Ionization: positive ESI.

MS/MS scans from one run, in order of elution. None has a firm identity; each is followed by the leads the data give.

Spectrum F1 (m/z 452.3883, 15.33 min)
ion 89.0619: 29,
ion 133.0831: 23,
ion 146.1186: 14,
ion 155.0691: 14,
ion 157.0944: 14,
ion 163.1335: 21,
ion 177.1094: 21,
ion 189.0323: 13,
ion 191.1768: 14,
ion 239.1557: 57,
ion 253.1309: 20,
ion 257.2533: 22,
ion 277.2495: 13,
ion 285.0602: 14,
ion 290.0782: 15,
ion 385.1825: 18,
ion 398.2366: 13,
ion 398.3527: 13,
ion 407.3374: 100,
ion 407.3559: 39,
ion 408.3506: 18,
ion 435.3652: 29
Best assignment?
Losses from the precursor: 3 H2O to 398.3527.

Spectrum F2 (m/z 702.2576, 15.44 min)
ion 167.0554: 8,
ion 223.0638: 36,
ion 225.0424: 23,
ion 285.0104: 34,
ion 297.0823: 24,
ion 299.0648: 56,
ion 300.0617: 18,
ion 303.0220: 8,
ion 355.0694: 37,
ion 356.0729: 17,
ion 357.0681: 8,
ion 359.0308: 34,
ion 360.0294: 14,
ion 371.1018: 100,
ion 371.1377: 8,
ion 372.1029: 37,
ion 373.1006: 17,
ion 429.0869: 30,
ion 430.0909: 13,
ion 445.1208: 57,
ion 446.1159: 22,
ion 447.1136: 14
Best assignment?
Reads as siloxane background ion. Estimated probability 0.95.

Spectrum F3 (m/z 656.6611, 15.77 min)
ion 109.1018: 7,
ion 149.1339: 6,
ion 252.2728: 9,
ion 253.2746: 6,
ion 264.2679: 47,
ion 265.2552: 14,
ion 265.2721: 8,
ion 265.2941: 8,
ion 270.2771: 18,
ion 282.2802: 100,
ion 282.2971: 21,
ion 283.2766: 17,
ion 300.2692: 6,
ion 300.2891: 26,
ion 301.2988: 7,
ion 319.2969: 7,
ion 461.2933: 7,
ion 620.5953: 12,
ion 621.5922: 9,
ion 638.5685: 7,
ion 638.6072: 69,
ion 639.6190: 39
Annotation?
Fragments with one fitting formula: 149.1339 C11H17+.

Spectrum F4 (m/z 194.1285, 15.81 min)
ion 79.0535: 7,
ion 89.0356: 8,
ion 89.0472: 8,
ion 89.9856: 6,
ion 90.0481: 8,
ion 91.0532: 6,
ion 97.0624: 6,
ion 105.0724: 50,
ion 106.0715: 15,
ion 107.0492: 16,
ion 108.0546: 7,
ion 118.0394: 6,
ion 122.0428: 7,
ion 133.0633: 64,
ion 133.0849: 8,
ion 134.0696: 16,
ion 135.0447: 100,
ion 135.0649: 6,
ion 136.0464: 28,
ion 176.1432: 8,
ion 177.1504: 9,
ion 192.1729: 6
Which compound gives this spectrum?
Best ion formula, uncertain: C10H16N3O+. This spectrum alone may not be enough to confirm it. Some main peaks are unassigned, so the spectrum may be mixed.

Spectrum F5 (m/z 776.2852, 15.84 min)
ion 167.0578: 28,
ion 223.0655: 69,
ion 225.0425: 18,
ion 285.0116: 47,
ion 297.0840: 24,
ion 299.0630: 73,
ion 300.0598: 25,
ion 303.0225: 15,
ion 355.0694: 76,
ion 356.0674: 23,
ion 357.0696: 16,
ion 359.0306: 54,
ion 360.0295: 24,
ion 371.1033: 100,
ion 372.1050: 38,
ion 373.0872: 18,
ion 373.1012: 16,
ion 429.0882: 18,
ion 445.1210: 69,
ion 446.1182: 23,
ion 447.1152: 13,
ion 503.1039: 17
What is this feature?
Reads as siloxane background ion. Estimated probability 0.95.

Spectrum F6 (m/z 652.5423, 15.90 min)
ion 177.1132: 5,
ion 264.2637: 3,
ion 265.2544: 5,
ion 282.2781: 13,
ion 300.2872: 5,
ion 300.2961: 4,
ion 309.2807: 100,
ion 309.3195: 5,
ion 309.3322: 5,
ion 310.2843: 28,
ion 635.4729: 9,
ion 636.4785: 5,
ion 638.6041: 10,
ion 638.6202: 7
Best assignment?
Best ion formula, uncertain: C35H74NO9+. Estimated probability 0.69.
Annotated peaks: 265.2544 C18H33O+; 282.2781 C18H36NO+; 300.2872 C18H38NO2+; 309.2807 C20H37O2+

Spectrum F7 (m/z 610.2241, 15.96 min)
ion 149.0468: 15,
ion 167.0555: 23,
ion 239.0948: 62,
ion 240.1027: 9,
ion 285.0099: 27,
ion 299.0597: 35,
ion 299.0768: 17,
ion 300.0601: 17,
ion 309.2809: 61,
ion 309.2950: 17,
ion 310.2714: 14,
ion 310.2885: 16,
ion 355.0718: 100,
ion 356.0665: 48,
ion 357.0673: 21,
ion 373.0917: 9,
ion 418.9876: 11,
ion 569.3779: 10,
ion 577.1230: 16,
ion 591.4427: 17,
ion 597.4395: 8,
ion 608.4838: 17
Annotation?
Reads as siloxane background ion. A better scan would help confirm this. Estimated probability 0.92.

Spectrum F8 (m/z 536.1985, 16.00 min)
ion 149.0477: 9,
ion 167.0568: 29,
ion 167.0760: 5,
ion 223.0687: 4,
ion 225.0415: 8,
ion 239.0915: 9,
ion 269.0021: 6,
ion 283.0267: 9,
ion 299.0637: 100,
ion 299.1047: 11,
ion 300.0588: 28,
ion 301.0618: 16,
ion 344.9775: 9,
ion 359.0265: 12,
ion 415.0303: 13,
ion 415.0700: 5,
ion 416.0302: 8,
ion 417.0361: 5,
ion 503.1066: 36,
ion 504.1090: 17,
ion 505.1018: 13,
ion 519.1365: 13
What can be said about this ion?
Reads as siloxane background ion. Estimated probability 0.95.

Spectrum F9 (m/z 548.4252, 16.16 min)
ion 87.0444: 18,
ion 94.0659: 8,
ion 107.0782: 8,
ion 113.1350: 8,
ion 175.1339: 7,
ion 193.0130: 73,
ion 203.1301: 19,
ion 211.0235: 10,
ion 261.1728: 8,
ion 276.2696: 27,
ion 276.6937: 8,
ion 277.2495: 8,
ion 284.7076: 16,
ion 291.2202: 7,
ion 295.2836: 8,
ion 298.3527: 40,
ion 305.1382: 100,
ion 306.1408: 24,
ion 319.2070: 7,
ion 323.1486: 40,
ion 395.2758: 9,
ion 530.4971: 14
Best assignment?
Fragments with one fitting formula: 94.0659 C6H8N+, 87.0444 C4H7O2+.

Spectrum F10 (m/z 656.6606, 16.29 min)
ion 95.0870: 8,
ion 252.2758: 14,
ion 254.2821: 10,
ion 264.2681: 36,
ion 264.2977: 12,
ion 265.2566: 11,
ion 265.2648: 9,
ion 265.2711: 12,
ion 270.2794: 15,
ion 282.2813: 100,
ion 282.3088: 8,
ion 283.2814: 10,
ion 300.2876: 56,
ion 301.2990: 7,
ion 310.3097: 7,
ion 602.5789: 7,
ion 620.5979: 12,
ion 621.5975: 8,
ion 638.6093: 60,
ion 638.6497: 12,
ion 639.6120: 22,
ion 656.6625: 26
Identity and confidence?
Losses from the precursor: H2O to 638.6497. Fragments with one fitting formula: 95.0870 C7H11+.

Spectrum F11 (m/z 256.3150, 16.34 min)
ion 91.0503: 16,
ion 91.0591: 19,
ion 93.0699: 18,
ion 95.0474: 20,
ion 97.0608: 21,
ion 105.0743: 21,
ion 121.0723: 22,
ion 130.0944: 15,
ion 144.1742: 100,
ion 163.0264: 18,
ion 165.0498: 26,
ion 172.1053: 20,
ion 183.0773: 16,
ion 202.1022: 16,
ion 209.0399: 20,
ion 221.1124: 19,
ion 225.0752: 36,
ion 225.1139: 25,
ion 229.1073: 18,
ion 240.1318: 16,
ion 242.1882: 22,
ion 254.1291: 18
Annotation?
No confident match or formula.

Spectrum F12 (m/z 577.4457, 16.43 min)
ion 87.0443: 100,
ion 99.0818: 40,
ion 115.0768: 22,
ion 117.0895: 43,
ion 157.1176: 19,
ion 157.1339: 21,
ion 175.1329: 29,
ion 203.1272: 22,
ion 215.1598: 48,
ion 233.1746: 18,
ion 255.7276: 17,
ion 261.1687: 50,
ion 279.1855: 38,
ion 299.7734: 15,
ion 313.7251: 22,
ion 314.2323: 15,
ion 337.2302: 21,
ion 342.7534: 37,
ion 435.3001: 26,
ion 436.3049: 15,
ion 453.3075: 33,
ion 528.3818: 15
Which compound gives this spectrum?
Fragments with one fitting formula: 87.0443 C4H7O2+.

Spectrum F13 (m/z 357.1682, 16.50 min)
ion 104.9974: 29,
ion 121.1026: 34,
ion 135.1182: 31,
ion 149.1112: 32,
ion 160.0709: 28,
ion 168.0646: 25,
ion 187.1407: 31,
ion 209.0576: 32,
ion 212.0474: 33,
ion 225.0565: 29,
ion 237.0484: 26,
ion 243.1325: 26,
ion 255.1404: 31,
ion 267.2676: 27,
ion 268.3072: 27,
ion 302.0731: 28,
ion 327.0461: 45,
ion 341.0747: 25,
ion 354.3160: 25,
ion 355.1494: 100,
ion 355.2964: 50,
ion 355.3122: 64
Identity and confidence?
Fragments with one fitting formula: 135.1182 C10H15+, 121.1026 C9H13+.

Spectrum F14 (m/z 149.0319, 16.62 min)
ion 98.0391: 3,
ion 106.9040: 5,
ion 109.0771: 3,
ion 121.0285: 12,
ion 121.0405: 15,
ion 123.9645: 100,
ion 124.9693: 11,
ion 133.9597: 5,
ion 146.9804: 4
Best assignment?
Reads as inorganic or metal-containing ion. Estimated probability 0.80.

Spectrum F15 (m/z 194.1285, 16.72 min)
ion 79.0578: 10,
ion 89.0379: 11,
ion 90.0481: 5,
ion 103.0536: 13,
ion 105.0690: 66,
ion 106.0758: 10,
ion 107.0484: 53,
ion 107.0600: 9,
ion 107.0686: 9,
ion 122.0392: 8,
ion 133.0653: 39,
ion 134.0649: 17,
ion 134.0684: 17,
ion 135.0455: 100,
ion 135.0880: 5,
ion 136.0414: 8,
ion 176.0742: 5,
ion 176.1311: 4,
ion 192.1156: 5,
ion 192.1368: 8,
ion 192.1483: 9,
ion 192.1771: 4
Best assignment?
Best ion formula, uncertain: C10H16N3O+. A better scan would help confirm this. Estimated probability 0.85.
Structure candidates for C10H15N3O [M+H]+, most likely first: Guanoxyfen, N=C(N)NCCCOc1ccccc1, p=32%; N-[2-(1H-imidazol-5-yl)ethyl]-3-methylbut-2-enamide, CC(C)=CC(=O)NCCc1cnc[nH]1, p=7%; none of these, p=61%
Annotated peaks: 89.0379 C7H5+ (C3H11N3O lost); 103.0536 C8H7+ (C2H9N3O lost); 105.0690 C8H9+ (C2H7N3O lost); 107.0484 C7H7O+ (C3H9N3 lost); 107.0600 C6H7N2+ (C4H9NO lost); 133.0653 C9H9O+ (CH7N3 lost)

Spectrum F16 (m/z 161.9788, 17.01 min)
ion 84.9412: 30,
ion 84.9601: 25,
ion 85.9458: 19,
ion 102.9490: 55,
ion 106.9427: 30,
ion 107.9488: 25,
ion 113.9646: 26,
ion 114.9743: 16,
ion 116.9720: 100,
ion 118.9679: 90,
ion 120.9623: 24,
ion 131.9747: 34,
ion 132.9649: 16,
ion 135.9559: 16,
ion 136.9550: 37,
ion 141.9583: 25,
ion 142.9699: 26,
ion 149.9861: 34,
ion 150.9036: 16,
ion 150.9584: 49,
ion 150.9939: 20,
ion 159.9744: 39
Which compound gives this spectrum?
Reads as inorganic or metal-containing ion. A better scan would help confirm this. Estimated probability 0.78.

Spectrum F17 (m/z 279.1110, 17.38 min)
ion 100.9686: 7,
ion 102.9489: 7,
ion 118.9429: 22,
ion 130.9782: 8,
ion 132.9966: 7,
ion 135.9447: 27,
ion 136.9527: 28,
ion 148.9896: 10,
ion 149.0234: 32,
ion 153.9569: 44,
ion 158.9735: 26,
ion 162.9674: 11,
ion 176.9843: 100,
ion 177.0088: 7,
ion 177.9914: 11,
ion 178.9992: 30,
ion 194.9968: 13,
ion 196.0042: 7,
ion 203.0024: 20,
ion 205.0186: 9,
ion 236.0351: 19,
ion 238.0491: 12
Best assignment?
Reads as metal adduct ion. Estimated probability 0.54.

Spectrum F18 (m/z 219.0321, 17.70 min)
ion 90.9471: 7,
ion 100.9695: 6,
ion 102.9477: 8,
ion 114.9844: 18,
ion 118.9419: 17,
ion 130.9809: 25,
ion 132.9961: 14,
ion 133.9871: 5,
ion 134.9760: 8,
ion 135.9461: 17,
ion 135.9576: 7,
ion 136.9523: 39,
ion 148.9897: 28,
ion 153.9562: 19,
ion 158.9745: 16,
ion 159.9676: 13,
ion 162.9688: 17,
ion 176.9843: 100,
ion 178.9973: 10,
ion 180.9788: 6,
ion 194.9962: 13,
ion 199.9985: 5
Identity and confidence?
Reads as inorganic or metal-containing ion. Estimated probability 0.80.

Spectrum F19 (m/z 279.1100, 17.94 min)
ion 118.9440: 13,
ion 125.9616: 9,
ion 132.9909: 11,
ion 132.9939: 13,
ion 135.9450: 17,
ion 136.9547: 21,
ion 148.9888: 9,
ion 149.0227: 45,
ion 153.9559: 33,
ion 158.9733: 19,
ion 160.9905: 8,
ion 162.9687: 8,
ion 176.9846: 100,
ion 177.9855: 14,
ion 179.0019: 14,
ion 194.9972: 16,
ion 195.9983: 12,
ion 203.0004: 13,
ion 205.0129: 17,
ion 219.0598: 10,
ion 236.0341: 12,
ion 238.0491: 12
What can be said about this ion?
Reads as metal adduct ion. Estimated probability 0.54.

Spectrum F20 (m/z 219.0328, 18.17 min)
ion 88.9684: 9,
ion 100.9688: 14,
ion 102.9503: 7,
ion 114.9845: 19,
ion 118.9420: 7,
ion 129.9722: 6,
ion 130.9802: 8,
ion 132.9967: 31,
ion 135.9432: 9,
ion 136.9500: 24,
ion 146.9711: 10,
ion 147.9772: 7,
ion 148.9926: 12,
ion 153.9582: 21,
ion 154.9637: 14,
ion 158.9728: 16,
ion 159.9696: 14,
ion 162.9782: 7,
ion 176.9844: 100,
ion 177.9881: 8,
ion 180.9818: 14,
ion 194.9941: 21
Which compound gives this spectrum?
Reads as inorganic or metal-containing ion. Estimated probability 0.80.

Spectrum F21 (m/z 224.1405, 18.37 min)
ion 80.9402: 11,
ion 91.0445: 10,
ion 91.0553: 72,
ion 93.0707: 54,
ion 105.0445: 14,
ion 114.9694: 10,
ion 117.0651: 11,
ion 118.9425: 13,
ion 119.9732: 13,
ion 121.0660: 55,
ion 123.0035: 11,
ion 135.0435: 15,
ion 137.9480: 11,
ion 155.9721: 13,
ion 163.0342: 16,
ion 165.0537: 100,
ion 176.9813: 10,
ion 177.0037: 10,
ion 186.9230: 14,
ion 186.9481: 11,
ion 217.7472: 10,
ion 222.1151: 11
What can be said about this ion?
Fragments with one fitting formula: 93.0707 C7H9+. Tentative formulas, best first: C11H18N3O2+ 0.18.

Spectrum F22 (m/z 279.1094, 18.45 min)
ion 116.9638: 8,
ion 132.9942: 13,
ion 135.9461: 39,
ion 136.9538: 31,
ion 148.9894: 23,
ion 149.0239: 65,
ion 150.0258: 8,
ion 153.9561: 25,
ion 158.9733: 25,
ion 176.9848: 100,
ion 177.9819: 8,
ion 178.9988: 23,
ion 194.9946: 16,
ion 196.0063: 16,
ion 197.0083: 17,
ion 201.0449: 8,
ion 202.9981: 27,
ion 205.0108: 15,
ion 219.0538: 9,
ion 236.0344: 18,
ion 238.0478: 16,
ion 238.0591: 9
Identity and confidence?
Reads as metal adduct ion. Estimated probability 0.54.
